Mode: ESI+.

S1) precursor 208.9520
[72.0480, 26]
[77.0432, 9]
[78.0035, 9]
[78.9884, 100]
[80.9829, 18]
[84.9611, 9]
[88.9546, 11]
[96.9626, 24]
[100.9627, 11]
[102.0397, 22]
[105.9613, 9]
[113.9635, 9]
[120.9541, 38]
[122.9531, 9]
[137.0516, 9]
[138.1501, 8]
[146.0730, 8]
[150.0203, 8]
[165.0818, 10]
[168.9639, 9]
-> Reads as inorganic or metal-containing ion. It comes off at 12 s.

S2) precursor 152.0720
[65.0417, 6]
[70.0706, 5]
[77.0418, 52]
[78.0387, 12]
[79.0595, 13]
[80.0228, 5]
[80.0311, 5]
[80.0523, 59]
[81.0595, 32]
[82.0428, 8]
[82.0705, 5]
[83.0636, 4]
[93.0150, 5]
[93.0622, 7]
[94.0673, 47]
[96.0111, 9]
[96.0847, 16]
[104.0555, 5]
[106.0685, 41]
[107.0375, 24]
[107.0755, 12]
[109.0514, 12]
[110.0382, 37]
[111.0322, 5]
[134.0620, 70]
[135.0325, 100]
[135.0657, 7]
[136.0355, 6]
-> Ion C8H10NO2+, likely [M+H]+ of C8H9NO2; structure open. Some main peaks are unassigned, so the spectrum may be mixed. It comes off at 43 s.

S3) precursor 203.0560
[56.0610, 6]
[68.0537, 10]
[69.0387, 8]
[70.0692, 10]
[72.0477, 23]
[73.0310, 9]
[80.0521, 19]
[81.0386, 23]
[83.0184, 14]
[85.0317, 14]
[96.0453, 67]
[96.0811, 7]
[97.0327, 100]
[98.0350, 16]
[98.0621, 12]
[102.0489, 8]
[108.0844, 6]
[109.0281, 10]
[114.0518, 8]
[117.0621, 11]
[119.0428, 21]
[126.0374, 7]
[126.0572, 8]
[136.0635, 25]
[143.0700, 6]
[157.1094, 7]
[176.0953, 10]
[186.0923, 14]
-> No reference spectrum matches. Formula: undetermined. Small ions: 96.0453 C5H6NO+. It comes off at 44 s.

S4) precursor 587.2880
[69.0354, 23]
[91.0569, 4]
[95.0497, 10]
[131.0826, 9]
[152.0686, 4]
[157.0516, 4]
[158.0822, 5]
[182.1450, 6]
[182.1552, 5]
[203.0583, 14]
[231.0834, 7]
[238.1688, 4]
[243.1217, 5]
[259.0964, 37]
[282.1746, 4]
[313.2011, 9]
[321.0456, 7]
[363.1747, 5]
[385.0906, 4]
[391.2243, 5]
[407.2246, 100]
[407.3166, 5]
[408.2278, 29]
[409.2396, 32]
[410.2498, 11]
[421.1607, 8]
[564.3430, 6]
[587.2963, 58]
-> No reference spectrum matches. Formula: undetermined. Losses from the precursor: C6H12O6 to 407.2246. Small ions: 158.0822 C7H12NO3+, 131.0826 C5H11N2O2+, 95.0497 C6H7O+. It comes off at 73 s.

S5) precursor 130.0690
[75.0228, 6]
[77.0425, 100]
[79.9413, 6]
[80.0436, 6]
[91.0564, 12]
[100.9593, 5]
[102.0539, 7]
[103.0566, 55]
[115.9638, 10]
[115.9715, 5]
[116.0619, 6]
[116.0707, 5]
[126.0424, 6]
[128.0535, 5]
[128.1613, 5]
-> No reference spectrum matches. Formula: undetermined. Losses from the precursor: HCN to 103.0566. It comes off at 77 s.

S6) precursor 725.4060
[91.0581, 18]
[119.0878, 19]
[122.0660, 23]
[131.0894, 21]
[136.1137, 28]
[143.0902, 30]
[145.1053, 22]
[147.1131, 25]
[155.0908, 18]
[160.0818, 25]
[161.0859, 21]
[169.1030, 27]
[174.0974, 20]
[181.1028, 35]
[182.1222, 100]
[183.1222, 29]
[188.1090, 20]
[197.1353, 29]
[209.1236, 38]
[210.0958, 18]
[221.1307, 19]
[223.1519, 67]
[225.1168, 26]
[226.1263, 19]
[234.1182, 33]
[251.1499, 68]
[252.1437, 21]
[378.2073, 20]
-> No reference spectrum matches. Formula: undetermined. Small ions: 169.1030 C13H13+, 147.1131 C6H15N2O2+, 136.1137 C9H14N+. It comes off at 88 s.

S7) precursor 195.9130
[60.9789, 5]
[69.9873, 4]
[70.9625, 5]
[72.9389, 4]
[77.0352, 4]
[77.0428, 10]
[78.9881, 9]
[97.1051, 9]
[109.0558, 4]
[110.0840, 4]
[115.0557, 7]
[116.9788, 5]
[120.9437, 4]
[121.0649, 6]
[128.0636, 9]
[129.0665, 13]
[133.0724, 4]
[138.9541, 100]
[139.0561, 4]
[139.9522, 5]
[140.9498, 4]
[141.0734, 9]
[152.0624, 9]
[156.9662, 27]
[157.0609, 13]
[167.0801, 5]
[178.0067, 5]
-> Reads as inorganic or metal-containing ion. This scan alone may not settle the call. It comes off at 137 s.

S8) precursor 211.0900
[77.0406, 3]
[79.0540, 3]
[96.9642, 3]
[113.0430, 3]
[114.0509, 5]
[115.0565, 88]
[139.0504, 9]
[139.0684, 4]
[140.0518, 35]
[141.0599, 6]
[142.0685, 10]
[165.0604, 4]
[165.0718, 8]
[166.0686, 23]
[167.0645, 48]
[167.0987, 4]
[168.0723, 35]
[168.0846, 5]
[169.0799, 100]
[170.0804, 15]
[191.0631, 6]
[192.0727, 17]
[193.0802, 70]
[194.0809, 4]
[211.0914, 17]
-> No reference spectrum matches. Formula: undetermined. Losses from the precursor: H2O to 193.0802, C2H2O to 169.0799, CH3NO to 166.0686. Small ions: 165.0718 C13H9+. It comes off at 150 s.

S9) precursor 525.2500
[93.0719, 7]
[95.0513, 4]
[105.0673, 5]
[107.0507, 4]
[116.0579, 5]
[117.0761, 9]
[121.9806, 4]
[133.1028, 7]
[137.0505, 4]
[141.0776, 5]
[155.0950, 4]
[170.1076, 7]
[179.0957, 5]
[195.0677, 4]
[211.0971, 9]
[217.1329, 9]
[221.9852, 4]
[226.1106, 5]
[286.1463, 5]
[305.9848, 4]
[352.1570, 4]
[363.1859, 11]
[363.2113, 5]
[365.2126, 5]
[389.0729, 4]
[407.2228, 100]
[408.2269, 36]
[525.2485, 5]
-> Ion C28H38NaO8+, likely [M+Na]+ of C28H38O8; structure open. This scan alone may not settle the call. It comes off at 154 s.
Annotated peaks: 107.0507 C7H7O+; 133.1028 C10H13+; 211.0971 C11H15O4+; 525.2485 precursor

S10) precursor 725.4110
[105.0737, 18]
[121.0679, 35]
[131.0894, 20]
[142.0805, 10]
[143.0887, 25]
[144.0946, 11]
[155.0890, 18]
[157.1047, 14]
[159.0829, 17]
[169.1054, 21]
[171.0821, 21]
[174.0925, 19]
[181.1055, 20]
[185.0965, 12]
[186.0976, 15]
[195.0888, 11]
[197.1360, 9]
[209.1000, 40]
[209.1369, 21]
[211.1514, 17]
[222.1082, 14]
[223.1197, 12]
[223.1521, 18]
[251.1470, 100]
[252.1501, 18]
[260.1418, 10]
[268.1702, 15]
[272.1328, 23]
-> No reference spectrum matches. Formula: undetermined. It comes off at 162 s.

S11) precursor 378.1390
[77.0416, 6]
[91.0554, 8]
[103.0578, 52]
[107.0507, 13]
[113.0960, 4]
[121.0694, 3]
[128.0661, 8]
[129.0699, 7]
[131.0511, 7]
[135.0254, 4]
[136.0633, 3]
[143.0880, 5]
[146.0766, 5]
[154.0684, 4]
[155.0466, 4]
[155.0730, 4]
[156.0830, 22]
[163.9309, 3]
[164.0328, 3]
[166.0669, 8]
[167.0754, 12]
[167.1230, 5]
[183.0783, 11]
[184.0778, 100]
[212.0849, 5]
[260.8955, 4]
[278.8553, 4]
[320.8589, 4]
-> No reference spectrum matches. Formula: undetermined. Small ions: 166.0669 C12H8N+, 91.0554 C7H7+. It comes off at 197 s.

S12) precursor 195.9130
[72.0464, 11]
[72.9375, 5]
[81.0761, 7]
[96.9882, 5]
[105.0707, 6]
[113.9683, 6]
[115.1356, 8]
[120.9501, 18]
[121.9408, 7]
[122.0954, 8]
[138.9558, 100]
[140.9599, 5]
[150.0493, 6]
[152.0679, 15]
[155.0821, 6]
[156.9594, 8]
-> Reads as inorganic or metal-containing ion. This scan alone may not settle the call. It comes off at 211 s.

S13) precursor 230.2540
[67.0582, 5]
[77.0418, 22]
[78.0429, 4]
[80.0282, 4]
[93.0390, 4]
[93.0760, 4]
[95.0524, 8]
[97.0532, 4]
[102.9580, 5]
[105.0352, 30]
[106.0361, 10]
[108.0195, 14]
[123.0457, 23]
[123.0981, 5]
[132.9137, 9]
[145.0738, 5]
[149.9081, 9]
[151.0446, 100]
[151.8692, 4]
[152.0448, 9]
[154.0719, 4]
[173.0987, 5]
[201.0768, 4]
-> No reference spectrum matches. Formula: undetermined. It comes off at 268 s.

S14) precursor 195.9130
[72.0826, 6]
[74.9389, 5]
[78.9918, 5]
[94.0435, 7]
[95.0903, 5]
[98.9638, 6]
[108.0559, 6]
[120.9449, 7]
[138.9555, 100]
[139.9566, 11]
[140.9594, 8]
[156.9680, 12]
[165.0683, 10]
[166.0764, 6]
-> Reads as inorganic or metal-containing ion. It comes off at 278 s.

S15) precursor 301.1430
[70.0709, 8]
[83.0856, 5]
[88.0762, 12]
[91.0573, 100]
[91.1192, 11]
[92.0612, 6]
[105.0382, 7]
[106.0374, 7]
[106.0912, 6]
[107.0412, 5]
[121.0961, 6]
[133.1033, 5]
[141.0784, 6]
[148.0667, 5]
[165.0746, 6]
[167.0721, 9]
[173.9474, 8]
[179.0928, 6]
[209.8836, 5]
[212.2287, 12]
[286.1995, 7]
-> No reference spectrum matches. Formula: undetermined. Small ions: 167.0721 C9H11O3+, 88.0762 C4H10NO+, 83.0856 C6H11+. It comes off at 303 s.

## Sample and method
Species: Bacillus velezensis and Gaeumannomyces graminis
Acquired on: Xevo G2 Q-Tof
Preparation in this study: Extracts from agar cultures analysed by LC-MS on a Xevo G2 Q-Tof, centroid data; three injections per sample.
Treatment: co-culture with G. graminis
Setting: co-culture zone, B. velezensis side
Data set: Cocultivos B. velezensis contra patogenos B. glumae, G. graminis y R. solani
Tags: coculture
